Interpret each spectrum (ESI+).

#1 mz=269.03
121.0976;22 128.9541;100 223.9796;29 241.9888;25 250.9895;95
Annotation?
Likely inorganic or metal-containing ion. Estimated probability 0.80. Retention time: 38.6 min.

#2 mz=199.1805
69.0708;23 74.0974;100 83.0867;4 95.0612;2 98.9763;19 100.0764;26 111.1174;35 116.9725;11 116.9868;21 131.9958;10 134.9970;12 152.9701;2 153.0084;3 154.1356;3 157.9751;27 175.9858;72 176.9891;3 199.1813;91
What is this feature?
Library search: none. No confident formula. Low-mass fragments fit 111.1174 C8H15+, 100.0764 C5H10NO+. Retention time: 38.7 min.

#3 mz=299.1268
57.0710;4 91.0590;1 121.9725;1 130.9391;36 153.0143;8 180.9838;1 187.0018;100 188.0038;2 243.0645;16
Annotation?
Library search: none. No confident formula. Retention time: 38.8 min.

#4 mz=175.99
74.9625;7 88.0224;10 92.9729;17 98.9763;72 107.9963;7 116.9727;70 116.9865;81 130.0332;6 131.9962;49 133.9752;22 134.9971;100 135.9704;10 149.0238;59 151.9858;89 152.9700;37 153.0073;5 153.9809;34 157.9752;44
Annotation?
Likely inorganic or metal-containing ion. Estimated probability 0.80. Retention time: 38.8 min.

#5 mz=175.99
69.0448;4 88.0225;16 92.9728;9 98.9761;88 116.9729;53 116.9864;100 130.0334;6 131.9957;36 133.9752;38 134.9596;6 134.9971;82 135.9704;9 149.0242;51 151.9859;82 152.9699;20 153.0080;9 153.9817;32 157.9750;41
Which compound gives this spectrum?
Likely inorganic or metal-containing ion. Estimated probability 0.80. Retention time: 39.2 min.

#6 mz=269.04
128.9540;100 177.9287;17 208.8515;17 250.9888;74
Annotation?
Likely inorganic or metal-containing ion. Estimated probability 0.65. Retention time: 39.3 min.

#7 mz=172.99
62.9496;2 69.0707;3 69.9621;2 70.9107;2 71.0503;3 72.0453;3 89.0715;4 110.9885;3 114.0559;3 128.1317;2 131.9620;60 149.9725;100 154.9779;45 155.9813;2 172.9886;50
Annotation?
Likely inorganic or metal-containing ion. Estimated probability 0.80. Retention time: 39.5 min.

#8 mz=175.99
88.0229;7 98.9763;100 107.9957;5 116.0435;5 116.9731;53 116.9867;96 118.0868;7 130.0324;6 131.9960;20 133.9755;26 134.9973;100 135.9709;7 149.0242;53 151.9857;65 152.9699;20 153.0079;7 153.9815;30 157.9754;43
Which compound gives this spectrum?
Likely inorganic or metal-containing ion. Estimated probability 0.80. Retention time: 39.9 min.

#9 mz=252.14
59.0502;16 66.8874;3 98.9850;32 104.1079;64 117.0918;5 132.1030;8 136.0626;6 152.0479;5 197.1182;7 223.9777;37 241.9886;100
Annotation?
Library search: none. No confident formula. Low-mass fragments fit 132.1030 C6H14NO2+, 117.0918 C6H13O2+, 104.1079 C5H14NO+. Retention time: 40.0 min.

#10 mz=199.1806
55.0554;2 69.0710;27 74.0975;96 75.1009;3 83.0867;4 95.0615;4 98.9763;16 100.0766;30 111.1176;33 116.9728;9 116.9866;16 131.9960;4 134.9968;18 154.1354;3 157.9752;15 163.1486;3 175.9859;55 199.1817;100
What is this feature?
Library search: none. No confident formula. Low-mass fragments fit 111.1176 C8H15+, 100.0766 C5H10NO+. Retention time: 40.0 min.

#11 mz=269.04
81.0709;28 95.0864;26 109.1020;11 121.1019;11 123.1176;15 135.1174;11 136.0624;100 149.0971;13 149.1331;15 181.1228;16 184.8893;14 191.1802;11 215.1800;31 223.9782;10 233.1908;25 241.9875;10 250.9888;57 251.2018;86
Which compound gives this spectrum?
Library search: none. No confident formula. Retention time: 40.4 min.

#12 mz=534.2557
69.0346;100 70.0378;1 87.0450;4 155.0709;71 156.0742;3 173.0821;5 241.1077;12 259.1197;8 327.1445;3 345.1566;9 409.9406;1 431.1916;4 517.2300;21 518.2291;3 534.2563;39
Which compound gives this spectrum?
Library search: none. No confident formula. Low-mass fragments fit 155.0709 C8H11O3+. Retention time: 40.5 min.

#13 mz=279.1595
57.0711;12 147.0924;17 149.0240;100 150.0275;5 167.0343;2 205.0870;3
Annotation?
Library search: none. No confident formula. Low-mass fragments fit 147.0924 C9H11N2+. Retention time: 40.5 min.

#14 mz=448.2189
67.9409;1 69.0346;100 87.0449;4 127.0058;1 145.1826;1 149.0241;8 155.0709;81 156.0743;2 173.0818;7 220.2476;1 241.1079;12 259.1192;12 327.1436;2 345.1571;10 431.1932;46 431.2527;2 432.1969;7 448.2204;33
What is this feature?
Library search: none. No confident formula. Low-mass fragments fit 155.0709 C8H11O3+. Retention time: 40.5 min.

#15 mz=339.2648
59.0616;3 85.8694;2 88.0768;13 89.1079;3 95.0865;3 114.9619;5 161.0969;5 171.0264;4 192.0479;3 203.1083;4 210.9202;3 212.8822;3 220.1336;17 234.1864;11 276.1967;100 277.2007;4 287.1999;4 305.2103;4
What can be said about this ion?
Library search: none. No confident formula. Retention time: 40.6 min.

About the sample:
Organism: Avena barbata
Mass spectrometer: Q Exactive
Preparation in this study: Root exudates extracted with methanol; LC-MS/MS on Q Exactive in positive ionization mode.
Method: positive mode, MS/MS, Q Exactive
Material: root exudate
Setting: hydroponic culture
Time: 12 weeks
Extract: methanol
Project: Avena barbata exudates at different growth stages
